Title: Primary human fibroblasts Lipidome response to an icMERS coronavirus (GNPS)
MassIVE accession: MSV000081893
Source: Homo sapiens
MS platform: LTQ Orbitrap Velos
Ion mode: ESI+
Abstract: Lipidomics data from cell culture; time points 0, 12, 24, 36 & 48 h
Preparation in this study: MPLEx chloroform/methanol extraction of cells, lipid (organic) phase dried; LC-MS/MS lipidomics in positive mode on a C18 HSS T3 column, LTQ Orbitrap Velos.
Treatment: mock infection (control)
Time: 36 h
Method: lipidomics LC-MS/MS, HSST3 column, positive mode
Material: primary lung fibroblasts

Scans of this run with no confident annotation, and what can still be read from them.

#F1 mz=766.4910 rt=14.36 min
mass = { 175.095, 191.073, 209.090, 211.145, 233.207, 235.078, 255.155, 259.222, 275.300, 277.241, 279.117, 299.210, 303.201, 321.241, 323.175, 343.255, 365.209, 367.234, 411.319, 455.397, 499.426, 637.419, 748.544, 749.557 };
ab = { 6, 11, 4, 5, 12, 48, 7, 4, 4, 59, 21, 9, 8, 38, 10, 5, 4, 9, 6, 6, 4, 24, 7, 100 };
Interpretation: Composition C38H72NO14+; not identified further. A better scan would help confirm this.

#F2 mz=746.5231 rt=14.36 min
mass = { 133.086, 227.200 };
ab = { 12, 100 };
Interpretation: Tentatively CCCCCCCCCCCC(=O)OCCOCCOCCOCCOCCOCCOCCOCCOCCOCCOCCOCCO or a related isomer (C36H72O14, [M+NH4]+). Class: Fatty Acyls.
Possible structures for C36H72O14 [M+NH4]+ (probability): CCCCCCCCCCCC(=O)OCCOCCOCCOCCOCCOCCOCCOCCOCCOCCOCCOCCO (0.40) | none of these (0.60)
Peak assignments: 133.086: C6H13O3+ | 227.200: C14H27O2+

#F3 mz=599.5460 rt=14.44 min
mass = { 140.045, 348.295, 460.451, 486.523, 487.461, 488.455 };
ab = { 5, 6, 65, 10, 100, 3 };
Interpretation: Formula candidates: C39H71N2O2+ (61% of fragment height).

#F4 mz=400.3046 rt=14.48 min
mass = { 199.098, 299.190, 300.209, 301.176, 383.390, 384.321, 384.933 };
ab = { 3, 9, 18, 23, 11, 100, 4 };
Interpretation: Tentative composition C22H42NO5+. A better scan would help confirm this. Some main peaks are unassigned, so the spectrum may be mixed.

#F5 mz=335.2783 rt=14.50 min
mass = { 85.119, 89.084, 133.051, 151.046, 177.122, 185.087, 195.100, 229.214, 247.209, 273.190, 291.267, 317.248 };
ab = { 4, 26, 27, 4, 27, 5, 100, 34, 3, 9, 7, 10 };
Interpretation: Composition C18H39O5+; not identified further. A better scan would help confirm this. Some main peaks are unassigned, so the spectrum may be mixed.

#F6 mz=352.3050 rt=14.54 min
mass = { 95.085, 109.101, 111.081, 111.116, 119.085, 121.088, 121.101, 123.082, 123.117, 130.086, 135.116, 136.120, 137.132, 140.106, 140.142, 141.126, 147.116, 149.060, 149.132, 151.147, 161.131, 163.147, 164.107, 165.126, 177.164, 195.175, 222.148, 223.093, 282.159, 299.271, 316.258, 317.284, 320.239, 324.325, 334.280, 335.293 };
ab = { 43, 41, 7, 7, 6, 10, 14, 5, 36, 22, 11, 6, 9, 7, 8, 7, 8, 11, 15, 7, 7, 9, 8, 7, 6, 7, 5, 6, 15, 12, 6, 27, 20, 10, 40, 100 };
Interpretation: Tentative composition C18H42NO5+. This ion alone may not settle the call.

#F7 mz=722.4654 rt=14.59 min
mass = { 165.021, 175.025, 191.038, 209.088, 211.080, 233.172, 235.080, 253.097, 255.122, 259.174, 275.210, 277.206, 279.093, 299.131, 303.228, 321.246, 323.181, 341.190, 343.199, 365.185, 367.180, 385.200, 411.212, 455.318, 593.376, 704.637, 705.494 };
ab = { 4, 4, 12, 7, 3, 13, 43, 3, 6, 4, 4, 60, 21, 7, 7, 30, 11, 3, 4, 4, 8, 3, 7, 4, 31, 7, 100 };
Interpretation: Composition C36H68NO13+; not identified further. A better scan would help confirm this.

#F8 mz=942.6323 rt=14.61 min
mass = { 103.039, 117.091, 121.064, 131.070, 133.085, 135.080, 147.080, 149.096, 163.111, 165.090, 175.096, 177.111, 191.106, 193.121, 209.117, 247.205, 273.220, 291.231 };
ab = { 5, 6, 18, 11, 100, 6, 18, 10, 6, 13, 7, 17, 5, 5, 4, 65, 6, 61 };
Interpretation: Tentatively CCCCCCCCCc1ccc(OCCOCCOCCOCCOCCOCCOCCOCCOCCOCCOCCOCCOCCOCCOCCOCCO)cc1 or a related isomer (C47H88O17, [M+NH4]+).
Possible structures for C47H88O17 [M+NH4]+ (probability): CCCCCCCCCc1ccc(OCCOCCOCCOCCOCCOCCOCCOCCOCCOCCOCCOCCOCCOCCOCCOCCO)cc1 (0.19) | CCCCCC(C)(CC)c1ccc(OCCOCCOCCOCCOCCOCCOCCOCCOCCOCCOCCOCCOCCOCCOCCOCCO)cc1 (0.05) | CCCCCCC(C)(C)c1ccc(OCCOCCOCCOCCOCCOCCOCCOCCOCCOCCOCCOCCOCCOCCOCCOCCO)cc1 (0.04) | CCCC(C)(CC(C)C)c1ccc(OCCOCCOCCOCCOCCOCCOCCOCCOCCOCCOCCOCCOCCOCCOCCOCCO)cc1 (0.03) | none of these (0.69)
Peak assignments: 103.039: C4H7O3+ | 117.091: C6H13O2+ | 121.064: C8H9O+ | 131.070: C6H11O3+ | 133.085: C6H13O3+ | 135.080: C9H11O+ | 147.080: C10H11O+ | 149.096: C10H13O+ | 163.111: C11H15O+ | 165.090: C10H13O2+ | 175.096: C8H15O4+ | 177.111: C8H17O4+ | 191.106: C12H15O2+ | 193.121: C12H17O2+ | 209.117: C12H17O3+ | 247.205: C17H27O+ | 273.220: C19H29O+ | 291.231: C19H31O2+

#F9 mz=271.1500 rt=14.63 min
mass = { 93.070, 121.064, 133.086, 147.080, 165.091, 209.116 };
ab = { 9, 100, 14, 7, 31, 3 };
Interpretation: By mass alone: 93.070 C7H9+. Formula candidates: C12H24NaO5+ (97% of fragment height).

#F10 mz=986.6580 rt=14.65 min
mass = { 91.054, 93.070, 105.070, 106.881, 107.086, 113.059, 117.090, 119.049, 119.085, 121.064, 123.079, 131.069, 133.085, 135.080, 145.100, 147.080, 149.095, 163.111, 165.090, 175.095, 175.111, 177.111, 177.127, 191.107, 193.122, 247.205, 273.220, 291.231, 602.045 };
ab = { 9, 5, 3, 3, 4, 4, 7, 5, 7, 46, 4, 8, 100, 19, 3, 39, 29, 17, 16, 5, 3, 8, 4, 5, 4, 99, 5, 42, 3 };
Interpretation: Tentatively CCCCCCCCCc1ccc(OCCOCCOCCOCCOCCOCCOCCOCCOCCOCCOCCOCCOCCOCCOCCOCCOCCO)cc1 or a related isomer (C49H92O18, [M+NH4]+).
Possible structures for C49H92O18 [M+NH4]+ (probability): CCCCCCCCCc1ccc(OCCOCCOCCOCCOCCOCCOCCOCCOCCOCCOCCOCCOCCOCCOCCOCCOCCO)cc1 (0.35) | none of these (0.65)
Peak assignments: 91.054: C7H7+ | 93.070: C7H9+ | 107.086: C8H11+ | 117.090: C6H13O2+ | 119.049: C8H7O+ | 119.085: C9H11+ | 121.064: C8H9O+ | 131.069: C6H11O3+ | 133.085: C6H13O3+ | 135.080: C9H11O+ | 147.080: C10H11O+ | 149.095: C10H13O+ | 163.111: C11H15O+ | 165.090: C10H13O2+ | 175.095: C8H15O4+ | 177.111: C8H17O4+ | 177.127: C12H17O+ | 191.107: C12H15O2+ | 193.122: C12H17O2+ | 247.205: C17H27O+ | 273.220: C19H29O+ | 291.231: C19H31O2+

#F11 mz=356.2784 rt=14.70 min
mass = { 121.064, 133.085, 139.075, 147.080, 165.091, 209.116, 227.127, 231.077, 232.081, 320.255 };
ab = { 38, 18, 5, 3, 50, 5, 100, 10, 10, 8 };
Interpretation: Tentatively CC(C)(C)CC(C)(C)c1ccc(OCCOCCOCCO)cc1 or a related isomer (C20H34O4, [M+NH4]+). Class: Benzene and substituted derivatives.
Possible structures for C20H34O4 [M+NH4]+ (probability): CC(C)(C)CC(C)(C)c1ccc(OCCOCCOCCO)cc1 (0.46) | CCCCCC(C)(C)c1ccc(OCCOCCOCCO)cc1 (0.06) | none of these (0.48)
Peak assignments: 121.064: C8H9O+ | 139.075: C8H11O2+ | 165.091: C10H13O2+ | 227.127: C12H19O4+

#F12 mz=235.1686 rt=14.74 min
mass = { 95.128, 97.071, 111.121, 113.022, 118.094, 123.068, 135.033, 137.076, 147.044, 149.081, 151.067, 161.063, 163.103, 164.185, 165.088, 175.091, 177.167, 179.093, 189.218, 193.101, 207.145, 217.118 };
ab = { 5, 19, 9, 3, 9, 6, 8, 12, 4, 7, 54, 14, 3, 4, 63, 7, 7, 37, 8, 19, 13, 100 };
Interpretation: Composition C15H23O2+; not identified further. A better scan would help confirm this. Some main peaks are unassigned, so the spectrum may be mixed.

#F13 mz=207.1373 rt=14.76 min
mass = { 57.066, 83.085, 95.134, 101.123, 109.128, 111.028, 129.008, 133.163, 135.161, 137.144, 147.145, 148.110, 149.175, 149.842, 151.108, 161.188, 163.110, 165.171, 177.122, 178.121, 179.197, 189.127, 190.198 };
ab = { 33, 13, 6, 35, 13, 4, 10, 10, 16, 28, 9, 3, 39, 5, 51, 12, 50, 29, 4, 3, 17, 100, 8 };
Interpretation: C13H19O2+; most likely C13H18O2 as [M+H]+. No structure assigned. Some main peaks are unassigned, so the spectrum may be mixed.

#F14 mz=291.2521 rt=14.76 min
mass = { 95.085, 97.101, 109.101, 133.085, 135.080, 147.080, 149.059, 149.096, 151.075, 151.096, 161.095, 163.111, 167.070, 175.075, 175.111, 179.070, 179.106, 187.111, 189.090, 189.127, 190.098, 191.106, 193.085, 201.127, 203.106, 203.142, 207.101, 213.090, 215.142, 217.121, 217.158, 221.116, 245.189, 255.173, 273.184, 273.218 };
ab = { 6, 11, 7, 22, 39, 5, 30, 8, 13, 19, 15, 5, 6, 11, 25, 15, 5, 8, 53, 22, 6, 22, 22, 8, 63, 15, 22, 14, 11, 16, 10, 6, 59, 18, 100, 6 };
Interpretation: Unassigned.

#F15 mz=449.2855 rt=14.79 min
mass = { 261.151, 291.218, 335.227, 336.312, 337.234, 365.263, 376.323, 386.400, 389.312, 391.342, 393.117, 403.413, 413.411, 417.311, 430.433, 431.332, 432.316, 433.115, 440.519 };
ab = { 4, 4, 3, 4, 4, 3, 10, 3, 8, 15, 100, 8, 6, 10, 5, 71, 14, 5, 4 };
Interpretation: Composition C24H42NaO6+; not identified further. This ion alone may not settle the call. Some main peaks are unassigned, so the spectrum may be mixed.
